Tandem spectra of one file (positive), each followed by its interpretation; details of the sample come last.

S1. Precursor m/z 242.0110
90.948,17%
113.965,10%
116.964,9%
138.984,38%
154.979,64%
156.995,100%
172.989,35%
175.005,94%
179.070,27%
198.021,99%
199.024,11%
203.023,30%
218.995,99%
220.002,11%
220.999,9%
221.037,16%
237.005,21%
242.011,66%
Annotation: Likely iron adduct ion: FeC8H12NO4+. Confidence 0.91. Retention time: 0.9 min.

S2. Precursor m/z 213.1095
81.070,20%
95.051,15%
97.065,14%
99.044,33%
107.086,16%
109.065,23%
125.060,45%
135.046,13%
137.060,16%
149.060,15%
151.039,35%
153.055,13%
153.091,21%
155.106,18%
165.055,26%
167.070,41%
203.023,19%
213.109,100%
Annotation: Tentative composition C9H18NaO4+. This spectrum alone may not be enough to confirm it. Retention time: 0.9 min.

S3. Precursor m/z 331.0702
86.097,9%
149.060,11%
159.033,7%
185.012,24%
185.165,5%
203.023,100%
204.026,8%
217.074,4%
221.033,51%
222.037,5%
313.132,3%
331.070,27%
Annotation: Losses from the precursor: C6H10O4 to 185.012. Fragments with one fitting formula: 86.097 C5H12N+. No confident formula. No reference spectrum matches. Retention time: 0.9 min.

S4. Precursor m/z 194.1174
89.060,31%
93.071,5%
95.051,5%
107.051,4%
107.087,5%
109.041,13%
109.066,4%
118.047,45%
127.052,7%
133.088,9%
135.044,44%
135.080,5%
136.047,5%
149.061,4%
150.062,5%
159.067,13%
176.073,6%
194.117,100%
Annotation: Composition C11H16NO2+; not identified further. Retention time: 0.9 min.

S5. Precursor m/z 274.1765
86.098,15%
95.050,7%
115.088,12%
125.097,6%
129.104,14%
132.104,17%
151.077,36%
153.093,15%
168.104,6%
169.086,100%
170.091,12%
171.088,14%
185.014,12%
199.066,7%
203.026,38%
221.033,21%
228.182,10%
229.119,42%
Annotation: Composition C12H24N3O4+; not identified further. This scan alone may not settle the call. Retention time: 0.9 min.

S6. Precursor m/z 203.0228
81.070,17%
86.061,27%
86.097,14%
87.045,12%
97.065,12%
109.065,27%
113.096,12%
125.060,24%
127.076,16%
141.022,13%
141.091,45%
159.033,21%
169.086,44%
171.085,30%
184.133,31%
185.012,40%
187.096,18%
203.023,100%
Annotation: Losses from the precursor: H2O to 185.012, CO2 to 159.033. Fragments with one fitting formula: 86.061 C4H8NO+. No confident formula. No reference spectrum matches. Retention time: 1.0 min.

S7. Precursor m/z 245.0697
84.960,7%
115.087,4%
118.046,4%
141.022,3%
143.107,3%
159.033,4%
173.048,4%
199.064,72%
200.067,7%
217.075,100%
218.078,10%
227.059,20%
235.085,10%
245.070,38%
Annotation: Reads as metal adduct ion. Confidence 0.85. Retention time: 1.0 min.

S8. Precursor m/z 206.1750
76.076,100% <C3H10NO+>
77.080,4%
84.045,5% <C4H6NO+>
85.065,5% <C5H9O+>
95.050,6% <C6H7O+>
102.055,28% <C4H8NO2+>
103.076,7% <C5H11O2+>
107.086,4% <C8H11+>
118.047,5%
125.096,3%
143.107,6% <C8H15O2+>
149.060,3%
149.096,5%
170.117,19%
188.128,43%
189.131,6%
199.064,3%
203.022,4%
Annotation: Tentative composition C10H24NO3+. Confidence 0.77. Retention time: 1.0 min.

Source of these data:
Listed for the study as a whole: Homo sapiens, environmental samples
Instrument: Orbitrap (Q-Exactive)
Preparation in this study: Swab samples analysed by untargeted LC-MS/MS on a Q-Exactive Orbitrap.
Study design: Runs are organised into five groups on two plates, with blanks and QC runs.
Sample metadata: material: swab
